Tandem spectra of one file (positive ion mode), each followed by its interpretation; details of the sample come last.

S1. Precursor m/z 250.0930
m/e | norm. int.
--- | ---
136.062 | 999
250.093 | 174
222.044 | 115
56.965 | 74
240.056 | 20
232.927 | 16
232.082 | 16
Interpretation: Ion formula C10H12N5O3+; adduct and structure open. Retention 28 s.
Chance of each structure: Adenosine, Nc1ncnc2c1ncn2C1OC(CO)C(O)C1O as [M+H-H2O]+: 0.30 | Nc1ncnc2c1ncn2C1OC(CO)=CC1O as [M+H]+: 0.07 | 5-(6-aminopurin-9-yl)-3-hydroxyoxolane-2-carbaldehyde, Nc1ncnc2c1ncn2C1CC(O)C(C=O)O1 as [M+H]+: 0.05 | something else: 0.58
Peak assignments: 250.093 = C10H12N5O3+ (precursor) | 136.062 = C5H6N5+

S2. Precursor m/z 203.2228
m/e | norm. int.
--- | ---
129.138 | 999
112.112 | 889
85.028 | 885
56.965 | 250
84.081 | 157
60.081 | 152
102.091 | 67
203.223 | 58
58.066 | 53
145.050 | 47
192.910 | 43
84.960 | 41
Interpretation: Best structure, with high confidence: Spermine, NCCCNCCCCNCCCN (C10H26N4, [M+H]+). Much of the strong signal is not assigned to this ion. Retention 30 s.

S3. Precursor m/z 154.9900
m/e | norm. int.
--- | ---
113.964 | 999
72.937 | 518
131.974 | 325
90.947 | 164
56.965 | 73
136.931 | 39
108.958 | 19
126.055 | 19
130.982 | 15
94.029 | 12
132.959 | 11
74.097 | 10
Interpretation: Reads as inorganic or metal-containing ion. Retention 34 s.

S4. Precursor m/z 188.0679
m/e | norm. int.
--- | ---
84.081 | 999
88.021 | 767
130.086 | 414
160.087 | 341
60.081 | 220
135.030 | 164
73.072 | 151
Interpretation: Ion formula C9H11NNaO2+; adduct and structure open. Another ion of the same compound would help confirm this. Retention 30 s.

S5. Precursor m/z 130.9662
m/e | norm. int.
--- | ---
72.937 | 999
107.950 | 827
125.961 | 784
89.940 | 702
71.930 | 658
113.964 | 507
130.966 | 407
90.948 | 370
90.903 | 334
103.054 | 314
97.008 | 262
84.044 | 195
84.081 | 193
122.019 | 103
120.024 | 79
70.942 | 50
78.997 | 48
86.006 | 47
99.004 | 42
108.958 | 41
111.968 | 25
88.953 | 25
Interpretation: Likely iron adduct ion: FeC2H5NO2+. Retention 33 s.

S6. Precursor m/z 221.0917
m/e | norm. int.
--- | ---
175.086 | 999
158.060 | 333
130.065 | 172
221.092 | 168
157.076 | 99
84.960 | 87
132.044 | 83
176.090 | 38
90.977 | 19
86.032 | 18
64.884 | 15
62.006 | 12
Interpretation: [M+H]+ of C11H12N2O3; best candidate, uncertain: Oxindolylalanine, NC(CC1C(=O)Nc2ccccc21)C(=O)O. Likely class: Indoles and derivatives. Retention 25 s.
Chance of each structure for C11H12N2O3 [M+H]+: Oxindolylalanine, NC(CC1C(=O)Nc2ccccc21)C(=O)O: 0.64 | O=C(O)C1CC2c3ccccc3NOC2N1: 0.04 | 2-(3-amino-2-oxo-3,4-dihydro-1H-quinolin-4-yl)acetic acid, NC1C(=O)Nc2ccccc2C1CC(=O)O: 0.04 | O=C(O)C1CC2(O)c3ccccc3NC2N1: 0.03 | something else: 0.25
Peak assignments: 221.092 = C11H13N2O3+ (precursor) | 175.086 = C10H11N2O+ (CH2O2 lost) | 158.060 = C10H8NO+ (CH5NO2 lost) | 157.076 = C10H9N2+ (CH2O2 + H2O lost) | 132.044 = C8H6NO+ (C3H7NO2 lost) | 130.065 = C9H8N+ (C2H5NO3 lost)

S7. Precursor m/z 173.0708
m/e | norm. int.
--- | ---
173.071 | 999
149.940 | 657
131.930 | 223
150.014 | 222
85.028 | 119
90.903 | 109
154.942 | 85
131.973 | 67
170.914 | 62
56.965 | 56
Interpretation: Ion formula probably C10H9N2O+. May be an in-source fragment. Much of the strong signal is not assigned to this ion. Retention 37 s.

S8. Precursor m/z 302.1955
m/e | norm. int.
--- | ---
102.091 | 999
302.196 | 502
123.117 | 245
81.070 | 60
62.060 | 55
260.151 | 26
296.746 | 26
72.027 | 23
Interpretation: [M+H]+ of C15H27NO5; best candidate, uncertain: CC1(C)CC(OC(=O)CCC(=O)O)CC(C)(C)N1CCO. Retention 39 s.
Chance of each structure for C15H27NO5 [M+H]+: CC1(C)CC(OC(=O)CCC(=O)O)CC(C)(C)N1CCO: 0.64 | CC1(C)CC(O)CC(C)(C)N1CCOC(=O)CCC(=O)O: 0.05 | CCON1C(C)(C)CC(OC(=O)CCC(=O)O)CC1(C)C: 0.04 | CC(O)N1C(C)(C)CC(OC(=O)CCC(=O)O)CC1(C)C: 0.03 | something else: 0.24
Peak assignments: 302.196 = C15H28NO5+ (precursor) | 123.117 = C9H15+ | 102.091 = C5H12NO+ | 81.070 = C6H9+ | 62.060 = C2H8NO+

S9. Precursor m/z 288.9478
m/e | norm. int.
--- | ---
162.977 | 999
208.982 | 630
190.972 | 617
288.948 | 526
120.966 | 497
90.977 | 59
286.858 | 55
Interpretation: [M+Na]+ of C3H8O10P2; best candidate, uncertain: 2,3-Bisphosphoglyceric acid, O=C(O)C(COP(=O)(O)O)OP(=O)(O)O. Retention 37 s.
Chance of each structure for C3H8O10P2 [M+Na]+: 2,3-Bisphosphoglyceric acid, O=C(O)C(COP(=O)(O)O)OP(=O)(O)O: 0.60 | 1,3-Bisphosphoglyceric acid, O=C(OP(=O)(O)O)C(O)COP(=O)(O)O: 0.24 | O=C(O)C(O)COP(=O)(O)OP(=O)(O)O: 0.04 | phosphono 3-hydroxy-2-phosphonooxypropanoate, O=C(OP(=O)(O)O)C(CO)OP(=O)(O)O: 0.04 | something else: 0.08
Peak assignments: 288.948 = C3H8NaO10P2+ (precursor) | 208.982 = C3H7NaO7P+ (HPO3 lost) | 190.972 = C3H5NaO6P+ (H3PO4 lost) | 162.977 = C2H5NaO5P+

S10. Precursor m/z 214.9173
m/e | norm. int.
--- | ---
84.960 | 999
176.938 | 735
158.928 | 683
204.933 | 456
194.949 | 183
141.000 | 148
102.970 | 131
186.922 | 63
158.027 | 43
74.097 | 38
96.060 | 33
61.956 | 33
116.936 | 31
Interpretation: Reads as inorganic or metal-containing ion. Retention 38 s.

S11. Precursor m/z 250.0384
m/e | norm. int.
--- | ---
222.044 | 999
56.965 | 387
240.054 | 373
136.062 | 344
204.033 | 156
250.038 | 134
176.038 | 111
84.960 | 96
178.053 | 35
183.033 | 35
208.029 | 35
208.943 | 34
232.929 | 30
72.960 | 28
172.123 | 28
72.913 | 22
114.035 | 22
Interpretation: Precursor loses CO to 222.044, CH2O2 to 204.033, C2H2O3 to 176.038. By mass alone: 136.062 C5H6N5+. Commonly read as 136.062 (protonated adenine), though other structures fit. Retention 30 s.

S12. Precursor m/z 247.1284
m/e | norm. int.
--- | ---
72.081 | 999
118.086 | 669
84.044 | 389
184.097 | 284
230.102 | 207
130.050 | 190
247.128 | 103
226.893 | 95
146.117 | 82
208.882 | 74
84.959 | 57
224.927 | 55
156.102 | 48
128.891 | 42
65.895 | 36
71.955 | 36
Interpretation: [M+H]+ of C10H18N2O5; best candidate, uncertain: gamma-glutamylvaline, CC(C)C(NC(=O)CCC(N)C(=O)O)C(=O)O. Likely class: Carboxylic acids and derivatives. Retention 28 s.
Chance of each structure for C10H18N2O5 [M+H]+: gamma-glutamylvaline, CC(C)C(NC(=O)CCC(N)C(=O)O)C(=O)O: 0.70 | 2-amino-5-[[(1S)-1-carboxybutyl]amino]-5-oxopentanoic acid, CCCC(NC(=O)CCC(N)C(=O)O)C(=O)O: 0.04 | something else: 0.26
Peak assignments: 247.128 = C10H19N2O5+ (precursor) | 230.102 = C10H16NO5+ (NH3 lost) | 184.097 = C9H14NO3+ (CH5NO2 lost) | 156.102 = C8H14NO2+ (C2H5NO3 lost) | 146.117 = C7H16NO2+ | 130.050 = C5H8NO3+ | 118.086 = C5H12NO2+ | 84.044 = C4H6NO+ | 72.081 = C4H10N+

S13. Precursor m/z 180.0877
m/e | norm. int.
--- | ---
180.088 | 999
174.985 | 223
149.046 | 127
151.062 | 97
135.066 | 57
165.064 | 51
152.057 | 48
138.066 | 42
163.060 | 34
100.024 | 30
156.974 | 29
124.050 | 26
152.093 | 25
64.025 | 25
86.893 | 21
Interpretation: Ion formula probably C7H10N5O+. Retention 31 s.
Chance of each structure for C7H9N5O [M+H]+: 2-imino-1,3-dimethyl-7H-purin-6-one, Cn1c(=O)c2[nH]cnc2n(C)c1=N: 0.07 | 6-Imino-1,9-dimethyl-8-oxopurine, Cn1cnc2c([nH]c(=O)n2C)c1=N: 0.04 | 9-methyl-6-(methylamino)-7H-purin-8-one, CNc1ncnc2c1[nH]c(=O)n2C: 0.04 | something else: 0.85
Peak assignments: 180.088 = C7H10N5O+ (precursor) | 165.064 = C6H7N5O+• | 163.060 = C7H7N4O+ (NH3 lost) | 152.093 = C6H10N5+ (CO lost) | 152.057 = C5H6N5O+ (C2H4 lost) | 151.062 = C6H7N4O+ (CH3N lost) | 149.046 = C6H5N4O+ (CH5N lost) | 138.066 = C6H8N3O+ (CH2N2 lost) | 135.066 = C6H7N4+ (CH3NO lost) | 124.050 = C5H6N3O+ (C2H4N2 lost)

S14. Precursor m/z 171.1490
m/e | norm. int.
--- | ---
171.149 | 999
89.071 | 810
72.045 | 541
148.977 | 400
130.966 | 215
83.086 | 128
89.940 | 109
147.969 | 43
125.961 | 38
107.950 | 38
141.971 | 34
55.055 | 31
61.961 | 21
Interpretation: [M+H]+ of C9H18N2O; best candidate, uncertain: 3-Cyclohexyl-1,1-dimethylurea, CN(C)C(=O)NC1CCCCC1. Retention 34 s.
Chance of each structure for C9H18N2O [M+H]+: 3-Cyclohexyl-1,1-dimethylurea, CN(C)C(=O)NC1CCCCC1: 0.59 | something else: 0.41
Peak assignments: 171.149 = C9H19N2O+ (precursor) | 89.071 = C3H9N2O+ (C6H10 lost) | 83.086 = C6H11+ (C3H8N2O lost) | 72.045 = C3H6NO+ (C6H13N lost)

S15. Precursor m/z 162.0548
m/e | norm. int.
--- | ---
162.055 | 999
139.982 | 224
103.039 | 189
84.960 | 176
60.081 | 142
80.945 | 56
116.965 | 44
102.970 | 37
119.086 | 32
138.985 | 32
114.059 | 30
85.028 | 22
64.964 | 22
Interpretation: Ion formula C9H8NO2+; adduct and structure open. Retention 36 s.

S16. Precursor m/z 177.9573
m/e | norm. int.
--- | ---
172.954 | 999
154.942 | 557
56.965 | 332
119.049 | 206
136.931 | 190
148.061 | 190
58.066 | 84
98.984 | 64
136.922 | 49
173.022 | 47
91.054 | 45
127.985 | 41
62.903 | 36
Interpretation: Reads as inorganic or metal-containing ion. Retention 25 s.

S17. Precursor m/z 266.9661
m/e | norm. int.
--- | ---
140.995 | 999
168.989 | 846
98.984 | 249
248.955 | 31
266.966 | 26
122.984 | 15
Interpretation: Likely 2,3-Bisphosphoglyceric acid, O=C(O)C(COP(=O)(O)O)OP(=O)(O)O (C3H8O10P2, [M+H]+). Likely class: Organic phosphonic acids and derivatives. Retention 36 s.
Chance of each structure for C3H8O10P2 [M+H]+: 2,3-Bisphosphoglyceric acid, O=C(O)C(COP(=O)(O)O)OP(=O)(O)O: 0.77 | 1,3-Bisphosphoglyceric acid, O=C(OP(=O)(O)O)C(O)COP(=O)(O)O: 0.09 | (1,2-dihydroxy-3-oxo-3-phosphonooxypropyl)phosphonic acid, O=C(OP(=O)(O)O)C(O)C(O)P(=O)(O)O: 0.03 | something else: 0.11
Peak assignments: 266.966 = C3H9O10P2+ (precursor) | 168.989 = C3H6O6P+ (H3PO4 lost) | 140.995 = C2H6O5P+ | 98.984 = H4O4P+

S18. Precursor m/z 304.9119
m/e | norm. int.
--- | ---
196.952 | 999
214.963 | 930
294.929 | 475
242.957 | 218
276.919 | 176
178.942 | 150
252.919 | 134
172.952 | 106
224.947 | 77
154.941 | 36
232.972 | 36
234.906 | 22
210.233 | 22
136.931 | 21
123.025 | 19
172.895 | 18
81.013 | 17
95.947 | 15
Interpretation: Reads as inorganic or metal-containing ion. Retention 39 s.

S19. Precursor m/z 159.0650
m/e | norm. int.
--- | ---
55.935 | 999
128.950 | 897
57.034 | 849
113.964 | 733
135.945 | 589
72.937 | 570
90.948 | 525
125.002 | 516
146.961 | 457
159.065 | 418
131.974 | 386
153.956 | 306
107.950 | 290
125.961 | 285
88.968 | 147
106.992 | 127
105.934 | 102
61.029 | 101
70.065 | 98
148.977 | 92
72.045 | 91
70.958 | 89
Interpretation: Ion formula probably C7H11O4+. Much of the strong signal is not assigned to this ion. Retention 33 s.

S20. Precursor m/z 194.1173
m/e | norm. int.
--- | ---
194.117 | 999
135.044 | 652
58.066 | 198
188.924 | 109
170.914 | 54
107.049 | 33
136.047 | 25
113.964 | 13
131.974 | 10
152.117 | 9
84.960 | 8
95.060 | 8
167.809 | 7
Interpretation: Tentatively (4-carboxyphenyl)methyl-trimethylazanium, C[N+](C)(C)Cc1ccc(C(=O)O)cc1 or a related isomer (C11H16NO2, [M]+). Likely class: Benzene and substituted derivatives. Retention 33 s.
Chance of each structure for C11H16NO2 [M]+: (4-carboxyphenyl)methyl-trimethylazanium, C[N+](C)(C)Cc1ccc(C(=O)O)cc1: 0.39 | (3-carboxyphenyl)methyl-trimethylazanium, C[N+](C)(C)Cc1cccc(C(=O)O)c1: 0.03 | something else: 0.58
Peak assignments: 194.117 = C11H16NO2+ (precursor) | 135.044 = C8H7O2+ (C3H9N lost) | 107.049 = C7H7O+ (C4H9NO lost) | 58.066 = C3H8N+

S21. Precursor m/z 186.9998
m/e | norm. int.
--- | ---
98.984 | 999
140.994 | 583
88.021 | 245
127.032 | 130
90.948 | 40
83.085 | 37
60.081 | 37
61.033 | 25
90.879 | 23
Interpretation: Likely 3-phosphoglyceric acid, O=C(O)C(O)COP(=O)(O)O (C3H7O7P, [M+H]+). Likely class: Organooxygen compounds. Retention 24 s.
Chance of each structure for C3H7O7P [M+H]+: 3-phosphoglyceric acid, O=C(O)C(O)COP(=O)(O)O: 0.71 | 2-phosphoglyceric acid, O=C(O)C(CO)OP(=O)(O)O: 0.07 | something else: 0.22
Peak assignments: 140.994 = C2H6O5P+ (CH2O2 lost) | 98.984 = H4O4P+ (C3H4O3 lost)

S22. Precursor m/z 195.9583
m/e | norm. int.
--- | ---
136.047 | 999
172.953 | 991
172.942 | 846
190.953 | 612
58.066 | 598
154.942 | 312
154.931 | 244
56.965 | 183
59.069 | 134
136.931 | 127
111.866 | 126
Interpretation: Reads as inorganic or metal-containing ion. Retention 27 s.

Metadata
Organism or sample type: Mus musculus
Mass spectrometer: Q Exactive
Preparation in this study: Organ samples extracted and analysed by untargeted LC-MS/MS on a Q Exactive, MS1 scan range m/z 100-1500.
Sex: female
Material: blood
Project: ABX 3D Mouse Plates 22-28
Keywords: 3DMouse
Repository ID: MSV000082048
